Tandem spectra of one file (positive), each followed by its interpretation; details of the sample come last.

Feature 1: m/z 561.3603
81.070/3(C6H9+) 83.086/3(C6H11+) 87.044/3(C4H7O2+) 89.060/12(C4H9O2+) 93.071/3 95.086/3(C7H11+) 97.102/2 99.044/2(C5H7O2+) 107.086/3(C8H11+) 109.065/2(C7H9O+) 109.101/2(C8H13+) 111.081/2(C7H11O+) 123.080/2(C8H11O+) 125.096/4(C8H13O+) 133.086/7 175.099/2 177.112/2(C8H17O4+) 189.112/2(C9H17O4+) 213.111/3(C11H17O4+) 227.127/3(C12H19O4+) 447.278/2 561.360/100(precursor)
Interpretation: Ion C27H54NaO10+, likely [M+Na]+ of C27H54O10; structure open. Another ion of the same compound would help confirm this. Observed at 4.4 min.

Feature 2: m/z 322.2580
81.070/43(C6H9+) 83.086/22(C6H11+) 91.056/23 93.070/29(C7H9+) 95.086/43(C7H11+) 99.081/22(C6H11O+) 107.086/31(C8H11+) 109.065/19(C7H9O+) 109.101/30(C8H13+) 119.087/21 121.101/24(C9H13+) 123.081/21(C8H11O+ (C8H25NO4 lost)) 125.098/18 133.101/20 135.080/24(C9H11O+ (C7H25NO4 lost)) 153.091/19(C9H13O2+ (C7H23NO3 lost)) 154.122/32(C9H16NO+ (C7H20O4 lost)) 171.138/100(C10H19O2+ (C6H17NO3 lost)) 301.132/26 305.181/21 305.214/22 319.148/36
Interpretation: Ion formula probably C16H36NO5+. This spectrum alone may not be enough to confirm it. Observed at 4.3 min.

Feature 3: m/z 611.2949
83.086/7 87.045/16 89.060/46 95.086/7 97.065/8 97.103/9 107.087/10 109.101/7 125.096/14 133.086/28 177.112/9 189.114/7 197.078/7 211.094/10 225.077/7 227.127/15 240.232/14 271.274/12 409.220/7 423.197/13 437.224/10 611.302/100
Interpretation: By mass alone: 125.096 C8H13O+, 109.101 C8H13+, 97.065 C6H9O+, 95.086 C7H11+, 89.060 C4H9O2+, 87.045 C4H7O2+, 83.086 C6H11+. Observed at 4.4 min.

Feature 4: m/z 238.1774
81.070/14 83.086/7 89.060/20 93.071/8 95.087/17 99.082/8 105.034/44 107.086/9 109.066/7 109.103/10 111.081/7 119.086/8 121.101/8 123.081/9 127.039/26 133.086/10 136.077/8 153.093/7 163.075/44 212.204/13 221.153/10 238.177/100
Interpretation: Ion formula C12H25NNaO2+; adduct and structure open. Another ion of the same compound would help confirm this. Observed at 4.2 min.

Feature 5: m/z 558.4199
81.070/10(C6H9+) 87.045/15(C4H7O2+) 89.060/43(C4H9O2+) 93.070/8(C7H9+) 95.086/9(C7H11+) 97.066/9 97.102/10(C7H13+) 99.044/9(C5H7O2+) 99.081/12(C6H11O+) 107.086/12(C8H11+) 109.103/8 115.076/24(C6H11O2+) 117.091/100(C6H13O2+) 118.096/8 125.096/16(C8H13O+) 133.086/27 143.107/11(C8H15O2+) 157.122/17(C9H17O2+) 175.133/42(C9H19O3+) 227.128/12(C12H19O4+) 233.174/17(C12H25O4+) 447.346/10
Interpretation: Ion C27H60NO10+, likely [M+NH4]+ of C27H56O10; structure open. This scan alone may not settle the call. Observed at 4.3 min.
Candidates for C27H56O10 [M+NH4]+, with the chance of each: PPG (9), CC(O)COC(C)COC(C)COC(C)COC(C)COC(C)COC(C)COC(C)COC(C)CO, p=0.16; something else, p=0.84

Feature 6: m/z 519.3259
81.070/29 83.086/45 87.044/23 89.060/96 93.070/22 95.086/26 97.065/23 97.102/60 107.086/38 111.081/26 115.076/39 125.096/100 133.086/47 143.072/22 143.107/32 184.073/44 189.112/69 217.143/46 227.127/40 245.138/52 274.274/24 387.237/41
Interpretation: By mass alone: 125.096 C8H13O+, 115.076 C6H11O2+, 111.081 C7H11O+, 107.086 C8H11+, 97.102 C7H13+, 97.065 C6H9O+, 95.086 C7H11+, 93.070 C7H9+, 89.060 C4H9O2+, 87.044 C4H7O2+, 83.086 C6H11+, 81.070 C6H9+. Candidate ion formulas, none certain: C25H47N2O9+ 0.48. Observed at 4.3 min.

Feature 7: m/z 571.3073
81.070/16(C6H9+) 83.086/24(C6H11+) 87.045/19(C4H7O2+) 89.060/63(C4H9O2+) 93.070/17(C7H9+) 95.086/16(C7H11+) 97.065/100(C6H9O+) 97.101/64(C7H13+) 101.060/43(C5H9O2+) 107.086/29(C8H11+) 111.081/21(C7H11O+) 125.096/96(C8H13O+) 131.070/21(C6H11O3+) 133.086/39 135.080/15(C9H11O+) 139.075/64(C8H11O2+) 143.107/16(C8H15O2+) 189.112/81(C9H17O4+) 227.127/62(C12H19O4+) 397.222/15(C21H33O7+ (C8H14O4 lost)) 415.232/92(C21H35O8+ (C8H12O3 lost)) 416.236/29
Interpretation: Ion C29H47O11+, likely [M+H]+ of C29H46O11; structure open. Observed at 4.4 min.

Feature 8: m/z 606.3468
83.086/23(C6H11+) 87.045/19(C4H7O2+) 89.060/53(C4H9O2+) 95.086/19(C7H11+) 97.065/36(C6H9O+) 97.101/45(C7H13+) 107.086/22(C8H11+) 111.081/19(C7H11O+) 125.096/75(C8H13O+) 133.086/36 139.075/58(C8H11O2+) 167.070/24(C9H11O3+) 171.101/17(C9H15O3+) 189.112/82(C9H17O4+) 213.115/20(C14H15NO+•) 227.127/100(C12H19O4+) 245.138/28(C12H21O5+) 369.227/18(C20H33O6+) 387.239/20(C20H35O7+) 415.232/73(C21H35O8+ (C8H17NO4 lost)) 416.235/20 553.300/18(C29H45O10+ (2 H2O + NH3 lost))
Interpretation: Ion formula probably C29H52NO12+. Observed at 4.4 min.

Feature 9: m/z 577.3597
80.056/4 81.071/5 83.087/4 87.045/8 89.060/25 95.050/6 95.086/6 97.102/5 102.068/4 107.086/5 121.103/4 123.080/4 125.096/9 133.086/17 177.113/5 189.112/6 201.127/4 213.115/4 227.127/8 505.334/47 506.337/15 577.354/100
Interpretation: By mass alone: 125.096 C8H13O+, 123.080 C8H11O+, 107.086 C8H11+, 97.102 C7H13+, 95.086 C7H11+, 95.050 C6H7O+, 89.060 C4H9O2+, 87.045 C4H7O2+. Observed at 4.3 min.

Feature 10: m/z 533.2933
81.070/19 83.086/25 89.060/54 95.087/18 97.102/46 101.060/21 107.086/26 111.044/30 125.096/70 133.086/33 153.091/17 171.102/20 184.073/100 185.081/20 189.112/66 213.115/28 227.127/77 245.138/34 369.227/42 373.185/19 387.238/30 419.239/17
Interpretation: Precursor loses C6H10O4 to 387.238. By mass alone: 125.096 C8H13O+, 111.044 C6H7O2+, 107.086 C8H11+, 101.060 C5H9O2+, 97.102 C7H13+, 89.060 C4H9O2+, 83.086 C6H11+, 81.070 C6H9+. Observed at 4.3 min.

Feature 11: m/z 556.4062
81.070/9(C6H9+) 87.045/13(C4H7O2+) 89.060/49(C4H9O2+) 95.086/12(C7H11+) 97.065/22(C6H9O+) 97.102/8(C7H13+) 99.081/8(C6H11O+) 101.060/8(C5H9O2+) 107.086/12(C8H11+) 109.101/9(C8H13+) 115.076/100(C6H11O2+) 117.091/89(C6H13O2+) 123.080/8(C8H11O+) 125.098/17 133.086/31 140.068/18 143.106/12(C8H15O2+) 157.122/9(C9H17O2+) 175.133/35(C9H19O3+) 177.114/8 233.174/13(C12H25O4+) 447.346/11
Interpretation: Ion C27H58NO10+, likely [M+NH4]+ of C27H54O10; structure open. This scan alone may not settle the call. Observed at 4.4 min.

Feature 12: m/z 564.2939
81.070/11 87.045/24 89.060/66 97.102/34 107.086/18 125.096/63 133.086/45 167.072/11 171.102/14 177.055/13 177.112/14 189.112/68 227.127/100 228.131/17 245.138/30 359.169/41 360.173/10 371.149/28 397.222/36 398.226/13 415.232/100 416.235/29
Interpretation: By mass alone: 171.102 C9H15O3+, 125.096 C8H13O+, 107.086 C8H11+, 97.102 C7H13+, 89.060 C4H9O2+, 87.045 C4H7O2+, 81.070 C6H9+. Observed at 4.4 min.

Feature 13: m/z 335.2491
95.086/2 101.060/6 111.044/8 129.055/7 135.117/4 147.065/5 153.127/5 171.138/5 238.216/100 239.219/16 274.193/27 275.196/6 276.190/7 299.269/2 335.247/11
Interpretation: By mass alone: 129.055 C6H9O3+, 111.044 C6H7O2+, 101.060 C5H9O2+. Observed at 4.3 min.

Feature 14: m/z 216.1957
81.070/29(C6H9+ (C6H17NO2 lost)) 83.086/2 85.102/34(C6H13+ (C6H13NO2 lost)) 86.105/2 95.086/36(C7H11+ (C5H15NO2 lost)) 96.089/3 137.132/8(C10H17+ (C2H9NO2 lost)) 155.143/32(C10H19O+ (C2H7NO lost)) 156.146/4 198.185/29(C12H24NO+ (H2O lost)) 199.169/100(C12H23O2+ (NH3 lost)) 200.173/16 216.196/67(precursor)
Interpretation: Tentatively NAE 10:0, CCCCCCCCCC(=O)NCCO or a related isomer (C12H25NO2, [M+H]+). Class: Organonitrogen compounds. Observed at 4.2 min.
Candidates for C12H25NO2 [M+H]+, with the chance of each: NAE 10:0, CCCCCCCCCC(=O)NCCO, p=0.39; 2-aminoethyl decanoate, CCCCCCCCCC(=O)OCCN, p=0.07; something else, p=0.54

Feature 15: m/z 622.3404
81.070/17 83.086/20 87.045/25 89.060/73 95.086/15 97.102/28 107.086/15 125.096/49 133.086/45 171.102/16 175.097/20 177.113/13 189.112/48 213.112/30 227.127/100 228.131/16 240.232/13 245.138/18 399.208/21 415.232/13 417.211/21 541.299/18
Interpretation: By mass alone: 125.096 C8H13O+, 107.086 C8H11+, 97.102 C7H13+, 95.086 C7H11+, 89.060 C4H9O2+, 87.045 C4H7O2+, 83.086 C6H11+, 81.070 C6H9+. Candidate ion formulas, none certain: C29H52NO13+ 0.10. Observed at 4.4 min.

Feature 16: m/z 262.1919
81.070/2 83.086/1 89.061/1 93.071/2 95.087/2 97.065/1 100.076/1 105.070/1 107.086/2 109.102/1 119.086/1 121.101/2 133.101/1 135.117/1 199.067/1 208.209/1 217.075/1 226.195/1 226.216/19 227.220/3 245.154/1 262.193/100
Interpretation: Precursor loses HCl to 226.216. By mass alone: 135.117 C10H15+, 121.101 C9H13+, 119.086 C9H11+, 109.102 C8H13+, 107.086 C8H11+, 83.086 C6H11+, 81.070 C6H9+. Observed at 4.3 min.

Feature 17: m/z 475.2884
81.070/2(C6H9+) 83.050/2(C5H7O+) 89.060/7(C4H9O2+) 93.070/2(C7H9+) 95.086/2(C7H11+) 99.044/3(C5H7O2+) 101.060/2(C5H9O2+) 107.086/2(C8H11+) 109.066/2 109.102/2(C8H13+) 121.101/2(C9H13+) 123.080/2(C8H11O+) 125.096/3(C8H13O+) 133.086/4 133.103/2 149.096/2(C10H13O+) 165.091/2(C10H13O2+) 227.131/2 371.240/4(C18H36NaO6+ (C4H8O3 lost)) 429.282/14(C21H42NaO7+ (CH2O2 lost)) 430.286/4 475.287/100(precursor)
Interpretation: Ion formula probably C22H44NaO9+. Another ion of the same compound would help confirm this. Observed at 4.3 min.

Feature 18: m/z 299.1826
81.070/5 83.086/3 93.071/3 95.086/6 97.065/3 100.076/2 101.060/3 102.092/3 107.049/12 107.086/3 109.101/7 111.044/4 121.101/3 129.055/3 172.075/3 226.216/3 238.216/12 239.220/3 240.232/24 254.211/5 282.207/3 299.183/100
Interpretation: Ion formula probably C14H28NaO5+. Another ion of the same compound would help confirm this. Observed at 4.4 min.

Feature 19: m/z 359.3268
95.086/3 109.101/3 116.071/3 120.102/4 160.097/2 183.174/2 226.216/14(C14H28NO+ (C6H15NO2 lost)) 227.219/2 240.232/100(C15H30NO+ (C5H13NO2 lost)) 241.235/20 256.227/9(C15H30NO2+ (C5H13NO lost))
Interpretation: Likely CCCCCCCCCCCC(=O)NCCC[N+](C)(C)CC(O)CO or a close isomer (C20H43N2O3, [M]+). Class: Fatty Acyls. Observed at 4.3 min.
Candidates for C20H43N2O3 [M]+, with the chance of each: CCCCCCCCCCCC(=O)NCCC[N+](C)(C)CC(O)CO, p=0.72; something else, p=0.28

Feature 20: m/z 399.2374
79.055/7(C6H7+) 81.070/15(C6H9+) 83.086/24(C6H11+) 93.070/8(C7H9+) 95.086/10(C7H11+) 97.102/64(C7H13+) 107.086/20(C8H11+) 109.101/100(C8H13+) 110.105/10 111.081/8(C7H11O+) 119.086/8(C9H11+) 125.096/80(C8H13O+) 126.099/8 135.080/7(C9H11O+) 155.106/11(C9H15O2+) 171.101/12(C9H15O3+) 173.117/25(C9H17O3+) 189.112/65(C9H17O4+) 190.115/7 227.127/49(C12H19O4+ (C9H16O3 lost)) 228.131/7 399.237/82(precursor)
Interpretation: Ion C21H35O7+, likely [M+H]+ of C21H34O7; structure open. Observed at 4.4 min.

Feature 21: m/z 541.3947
81.070/4(C6H9+) 87.045/5(C4H7O2+) 89.060/13(C4H9O2+) 95.086/4 97.065/12(C6H9O+) 97.102/6(C7H13+) 99.081/8(C6H11O+) 101.096/4(C6H13O+) 107.086/5(C8H11+) 115.076/15(C6H11O2+) 117.091/100(C6H13O2+) 118.094/8 125.096/12(C8H13O+) 133.086/8 139.075/6(C8H11O2+) 175.133/32(C9H19O3+) 189.112/6(C9H17O4+) 227.127/4(C12H19O4+) 233.174/8(C12H25O4+) 387.237/10 389.102/8 447.346/9
Interpretation: Tentatively PPG (9), CC(O)COC(C)COC(C)COC(C)COC(C)COC(C)COC(C)COC(C)COC(C)CO or a related isomer (C27H56O10, [M+H]+). Observed at 4.2 min.
Candidates for C27H56O10 [M+H]+, with the chance of each: PPG (9), CC(O)COC(C)COC(C)COC(C)COC(C)COC(C)COC(C)COC(C)COC(C)CO, p=0.33; something else, p=0.67

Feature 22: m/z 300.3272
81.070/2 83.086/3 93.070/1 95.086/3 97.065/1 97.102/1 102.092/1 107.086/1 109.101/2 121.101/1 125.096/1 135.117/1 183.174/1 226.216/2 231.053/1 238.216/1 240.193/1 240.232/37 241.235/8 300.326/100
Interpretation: By mass alone: 95.086 C7H11+, 83.086 C6H11+. Observed at 4.4 min.

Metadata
Source given for the study: environmental samples
Instrument: Q Exactive
Material: surface swab
Extract: 50% ethanol swab
Setting: roommates apartment
Study: MS Human Habitat Group 4
